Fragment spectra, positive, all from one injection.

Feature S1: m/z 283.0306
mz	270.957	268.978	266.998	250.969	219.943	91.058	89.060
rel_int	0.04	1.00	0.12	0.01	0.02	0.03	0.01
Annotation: Likely inorganic or metal-containing ion. Retention 3.4 min.

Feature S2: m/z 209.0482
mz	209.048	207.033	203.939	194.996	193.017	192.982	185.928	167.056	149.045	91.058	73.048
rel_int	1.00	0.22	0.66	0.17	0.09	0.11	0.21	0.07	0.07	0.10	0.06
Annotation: Likely inorganic or metal-containing ion. A better scan would help confirm this. Retention 3.5 min.

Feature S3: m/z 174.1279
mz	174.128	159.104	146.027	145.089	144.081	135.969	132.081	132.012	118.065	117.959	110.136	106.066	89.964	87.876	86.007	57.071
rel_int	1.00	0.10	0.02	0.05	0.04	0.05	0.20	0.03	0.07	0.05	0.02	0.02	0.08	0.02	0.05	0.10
assignment	C12H16N+ (precursor)	C11H13N+•	-	C10H11N+•	C10H10N+ loss of C2H6	-	C9H10N+ loss of C3H6	-	C8H8N+ loss of C4H8	-	-	C7H8N+ loss of C5H8	-	-	-	C4H9+
Annotation: [M+H]+ of C12H15N; best candidate, uncertain: 2,2,4-Trimethyl-1,2-dihydroquinoline, CC1=CC(C)(C)Nc2ccccc21. Retention 3.4 min.
Possible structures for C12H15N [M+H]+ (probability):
- 0.59 2,2,4-Trimethyl-1,2-dihydroquinoline, CC1=CC(C)(C)Nc2ccccc21
- 0.06 3-tert-butyl-1H-indole, CC(C)(C)c1c[nH]c2ccccc12
- 0.04 2-tert-butyl-3H-indole, CC(C)(C)C1=Nc2ccccc2C1
- 0.31 other

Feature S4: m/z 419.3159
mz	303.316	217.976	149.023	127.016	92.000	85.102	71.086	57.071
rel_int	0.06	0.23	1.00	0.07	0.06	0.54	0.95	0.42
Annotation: Ranked ion formulas (unconfirmed): C26H43O4+ (59% of fragment height). Top candidate: [M+H]+ of C26H42O4. Assuming C26H43O4+: fragment formulas: 149.023 C8H5O3+, 85.102 C6H13+, 71.086 C5H11+, 57.071 C4H9+. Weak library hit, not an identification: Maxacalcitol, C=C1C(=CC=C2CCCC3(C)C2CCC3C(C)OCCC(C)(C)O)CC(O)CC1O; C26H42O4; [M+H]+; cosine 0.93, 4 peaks. Retention 3.5 min.

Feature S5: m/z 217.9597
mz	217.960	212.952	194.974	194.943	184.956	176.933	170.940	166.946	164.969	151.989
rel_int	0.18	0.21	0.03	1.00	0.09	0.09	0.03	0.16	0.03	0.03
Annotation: Likely inorganic or metal-containing ion. Retention 3.4 min.

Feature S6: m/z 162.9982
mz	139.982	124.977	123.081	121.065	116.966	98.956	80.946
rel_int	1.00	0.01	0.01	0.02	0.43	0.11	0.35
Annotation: Likely inorganic or metal-containing ion. Retention 3.5 min.

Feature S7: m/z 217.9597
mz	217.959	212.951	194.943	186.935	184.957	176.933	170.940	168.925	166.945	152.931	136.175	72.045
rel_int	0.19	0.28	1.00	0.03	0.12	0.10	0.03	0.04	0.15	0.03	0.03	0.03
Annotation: Likely inorganic or metal-containing ion. Retention 3.5 min.

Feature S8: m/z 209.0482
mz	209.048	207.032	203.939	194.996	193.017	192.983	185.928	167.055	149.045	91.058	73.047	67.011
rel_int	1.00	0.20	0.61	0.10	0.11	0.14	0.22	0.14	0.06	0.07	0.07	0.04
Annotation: Likely inorganic or metal-containing ion. A better scan would help confirm this. Retention 3.4 min.

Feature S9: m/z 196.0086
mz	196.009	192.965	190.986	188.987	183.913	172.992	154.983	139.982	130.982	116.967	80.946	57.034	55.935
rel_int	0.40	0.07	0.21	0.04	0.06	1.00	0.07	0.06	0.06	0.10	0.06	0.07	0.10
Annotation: Likely inorganic or metal-containing ion. Retention 3.5 min.

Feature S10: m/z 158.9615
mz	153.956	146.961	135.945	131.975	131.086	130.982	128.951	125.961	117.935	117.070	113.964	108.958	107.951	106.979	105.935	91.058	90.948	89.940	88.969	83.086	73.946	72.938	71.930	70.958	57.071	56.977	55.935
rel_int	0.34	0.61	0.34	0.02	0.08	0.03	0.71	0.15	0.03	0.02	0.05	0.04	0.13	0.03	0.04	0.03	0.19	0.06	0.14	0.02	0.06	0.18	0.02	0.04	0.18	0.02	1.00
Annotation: Likely inorganic or metal-containing ion. Retention 3.4 min.

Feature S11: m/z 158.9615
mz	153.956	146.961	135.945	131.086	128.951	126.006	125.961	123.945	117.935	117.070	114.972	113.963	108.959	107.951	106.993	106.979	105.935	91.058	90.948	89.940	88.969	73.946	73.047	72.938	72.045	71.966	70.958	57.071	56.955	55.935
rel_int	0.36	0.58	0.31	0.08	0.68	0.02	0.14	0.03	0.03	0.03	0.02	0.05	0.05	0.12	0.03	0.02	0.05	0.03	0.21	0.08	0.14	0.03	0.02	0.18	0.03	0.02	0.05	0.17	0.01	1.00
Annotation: Likely inorganic or metal-containing ion. Retention 3.3 min.

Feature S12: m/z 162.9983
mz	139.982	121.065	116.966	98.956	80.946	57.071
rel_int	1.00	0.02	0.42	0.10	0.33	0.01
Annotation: Likely inorganic or metal-containing ion. Retention 3.4 min.

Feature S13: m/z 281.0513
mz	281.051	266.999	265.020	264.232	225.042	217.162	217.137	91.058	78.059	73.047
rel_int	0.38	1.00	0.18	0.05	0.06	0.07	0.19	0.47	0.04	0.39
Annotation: Likely siloxane background ion. Retention 3.5 min.

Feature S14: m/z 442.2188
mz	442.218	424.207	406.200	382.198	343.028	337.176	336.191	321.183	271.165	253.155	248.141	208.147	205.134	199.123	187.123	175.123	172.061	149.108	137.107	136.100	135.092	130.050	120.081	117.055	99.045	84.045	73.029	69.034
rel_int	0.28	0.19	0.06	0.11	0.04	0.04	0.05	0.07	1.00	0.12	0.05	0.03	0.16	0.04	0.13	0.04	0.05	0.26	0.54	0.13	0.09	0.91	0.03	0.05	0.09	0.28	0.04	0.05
assignment	C20H32N3O8+ (precursor)	-	-	C18H28N3O6+ loss of C2H4O2	-	C17H25N2O5+	-	-	C13H23N2O4+	C13H21N2O3+	C13H18N3O2+	-	C12H17N2O+	C13H15N2+	C12H15N2+	-	C7H10NO4+	C9H13N2+	C8H13N2+	C8H12N2+•	C8H11N2+	C5H8NO3+	-	C5H9O3+	C5H7O2+	C4H6NO+	-	C4H5O+
Annotation: Best ion formula, uncertain: C20H32N3O8+. Retention 3.4 min.

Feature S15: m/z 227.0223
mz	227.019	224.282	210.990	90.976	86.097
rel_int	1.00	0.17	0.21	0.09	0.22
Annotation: Likely inorganic or metal-containing ion. A better scan would help confirm this. Retention 3.4 min.

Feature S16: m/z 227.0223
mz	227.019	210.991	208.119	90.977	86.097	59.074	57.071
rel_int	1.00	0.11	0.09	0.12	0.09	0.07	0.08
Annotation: Likely inorganic or metal-containing ion. A better scan would help confirm this. Retention 3.4 min.

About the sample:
Source: Nostoc punctiforme PCC 73102
MS platform: Q Exactive HF
Setting: shaking flask culture
Extract: 80% methanol
Material: cell pellet
Dataset: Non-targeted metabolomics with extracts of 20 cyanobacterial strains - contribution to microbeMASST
